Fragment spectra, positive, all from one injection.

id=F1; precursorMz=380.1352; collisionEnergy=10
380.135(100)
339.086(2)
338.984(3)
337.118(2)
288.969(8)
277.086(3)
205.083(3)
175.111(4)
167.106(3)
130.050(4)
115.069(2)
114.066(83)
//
Best ion formula, uncertain: C18H22NO8+. This ion alone may not settle the call.

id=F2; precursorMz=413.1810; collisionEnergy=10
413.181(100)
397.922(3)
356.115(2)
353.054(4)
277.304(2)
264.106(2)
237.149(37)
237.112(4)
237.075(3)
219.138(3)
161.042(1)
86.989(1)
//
Best ion formula, uncertain: C20H29O9+.

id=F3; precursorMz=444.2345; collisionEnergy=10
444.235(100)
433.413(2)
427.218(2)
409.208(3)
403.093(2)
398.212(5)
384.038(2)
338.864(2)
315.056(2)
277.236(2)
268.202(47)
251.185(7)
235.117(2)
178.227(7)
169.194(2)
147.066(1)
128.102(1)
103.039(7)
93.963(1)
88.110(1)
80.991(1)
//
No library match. Tentative formulas, best first: C20H34N3O8+, score 0.15. Mass differences fit C6H8O6 to 268.202. By mass alone: 103.039 C4H7O3+.

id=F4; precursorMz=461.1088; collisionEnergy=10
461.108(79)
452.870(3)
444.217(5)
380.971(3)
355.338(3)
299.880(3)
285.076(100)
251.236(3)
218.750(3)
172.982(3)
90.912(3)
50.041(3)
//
Best ion formula, uncertain: C22H21O11+. This scan alone may not settle the call.

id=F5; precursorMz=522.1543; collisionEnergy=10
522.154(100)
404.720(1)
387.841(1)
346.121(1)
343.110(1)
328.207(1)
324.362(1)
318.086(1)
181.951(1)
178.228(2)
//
Best ion formula, uncertain: C23H28N3O9S+. This scan alone may not settle the call.

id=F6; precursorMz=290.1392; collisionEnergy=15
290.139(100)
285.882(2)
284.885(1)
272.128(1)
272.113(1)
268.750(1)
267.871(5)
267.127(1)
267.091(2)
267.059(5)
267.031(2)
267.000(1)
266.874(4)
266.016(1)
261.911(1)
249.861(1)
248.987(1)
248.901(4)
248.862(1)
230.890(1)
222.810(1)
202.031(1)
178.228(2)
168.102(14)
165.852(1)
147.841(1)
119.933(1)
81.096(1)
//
Fragment formulas: 272.128 C16H18NO3+, 168.102 C9H14NO2+. Tentatively Benzoylecgonine, CN1C2CCC1C(C(=O)O)C(OC(=O)c1ccccc1)C2 (C16H19NO4, [M+H]+).

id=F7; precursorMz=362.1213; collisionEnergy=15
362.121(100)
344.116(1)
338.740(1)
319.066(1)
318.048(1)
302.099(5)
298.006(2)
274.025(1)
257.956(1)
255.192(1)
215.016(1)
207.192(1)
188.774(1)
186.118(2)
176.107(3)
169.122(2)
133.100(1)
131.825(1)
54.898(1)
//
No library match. Formula: undetermined. Mass differences fit C2H4O2 to 302.099. By mass alone: 169.122 C10H17O2+.

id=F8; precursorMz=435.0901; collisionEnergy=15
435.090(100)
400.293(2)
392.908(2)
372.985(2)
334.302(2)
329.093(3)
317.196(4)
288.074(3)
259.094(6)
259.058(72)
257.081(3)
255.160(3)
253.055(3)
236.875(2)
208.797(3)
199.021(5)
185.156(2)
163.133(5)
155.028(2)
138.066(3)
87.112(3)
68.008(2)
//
Best ion formula, uncertain: C18H20NaO11+. This scan alone may not settle the call.

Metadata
Species named by the depositors: Homo sapiens
Dataset: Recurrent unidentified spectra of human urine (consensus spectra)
